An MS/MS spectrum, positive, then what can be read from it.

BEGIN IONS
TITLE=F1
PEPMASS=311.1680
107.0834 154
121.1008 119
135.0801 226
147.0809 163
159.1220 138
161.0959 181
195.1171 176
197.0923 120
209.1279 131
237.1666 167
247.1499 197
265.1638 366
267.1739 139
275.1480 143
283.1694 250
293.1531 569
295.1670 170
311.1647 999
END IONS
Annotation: Ion formula probably C20H23O3+. This scan alone may not settle the call. RT = 3.1 min.
Peak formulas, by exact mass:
- 311.1647 = C20H23O3+ precursor
- 293.1531 = C20H21O2+
- 283.1694 = C19H23O2+
- 267.1739 = C19H23O+
- 247.1499 = C19H19+
- 195.1171 = C15H15+
- 161.0959 = C11H13O+
- 147.0809 = C10H11O+
- 135.0801 = C9H11O+
- 121.1008 = C9H13+
- 107.0834 = C8H11+

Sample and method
Organism or sample type: Euphorbia abdelkuri
Instrument: Maxis II q-TOF
Preparation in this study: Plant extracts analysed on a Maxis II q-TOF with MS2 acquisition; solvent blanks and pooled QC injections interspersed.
Data set: Various plant parts
